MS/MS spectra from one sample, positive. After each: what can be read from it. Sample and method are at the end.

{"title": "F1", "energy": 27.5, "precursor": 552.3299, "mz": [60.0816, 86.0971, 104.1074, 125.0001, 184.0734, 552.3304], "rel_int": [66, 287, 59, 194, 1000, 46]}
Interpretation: Tentatively the lipid LPC 18:2;O2 (C26H50NO9P, [M+H]+).
Assigned peaks: 552.3304 C26H51NO9P+ (precursor); 184.0734 C5H15NO4P+; 125.0001 C2H6O4P+; 104.1074 C5H14NO+; 86.0971 C5H12N+; 60.0816 C3H10N+

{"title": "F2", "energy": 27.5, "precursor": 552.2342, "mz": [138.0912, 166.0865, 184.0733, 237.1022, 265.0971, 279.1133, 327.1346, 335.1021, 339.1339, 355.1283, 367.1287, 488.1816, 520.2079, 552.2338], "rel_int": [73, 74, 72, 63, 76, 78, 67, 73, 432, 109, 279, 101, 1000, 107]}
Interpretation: C29H34N3O8+; most likely C29H33N3O8 as [M+H]+. No structure assigned. Likely class: Tetrapyrroles and derivatives.
Assigned peaks: 552.2338 C29H34N3O8+ (precursor); 520.2079 C28H30N3O7+ loss of CH4O; 488.1816 C27H26N3O6+ loss of C2H8O2; 367.1287 C20H19N2O5+; 355.1283 C16H21NO8+•; 339.1339 C19H19N2O4+; 327.1346 C18H19N2O4+; 279.1133 C17H15N2O2+; 265.0971 C16H13N2O2+; 237.1022 C15H13N2O+; 166.0865 C9H12NO2+; 138.0912 C8H12NO+

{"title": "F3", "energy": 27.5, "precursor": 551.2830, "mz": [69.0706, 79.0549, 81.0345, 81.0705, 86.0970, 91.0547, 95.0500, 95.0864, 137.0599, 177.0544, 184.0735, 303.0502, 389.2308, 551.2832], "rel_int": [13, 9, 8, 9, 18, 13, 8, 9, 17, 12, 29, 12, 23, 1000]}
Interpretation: Losses from the precursor: C6H10O5 to 389.2308. Small ions: 95.0864 C7H11+, 91.0547 C7H7+, 86.0970 C5H12N+, 81.0705 C6H9+, 79.0549 C6H7+, 69.0706 C5H9+. Often a marker: 91.0547 (benzyl or tropylium); isomers are possible. No formula scored well. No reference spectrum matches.

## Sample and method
Species named by the depositors: Musa balbisiana
Acquired on: Q Exactive
Project: Reference metabolome of Musa balbisiana, several tissues, redundant spectra removed
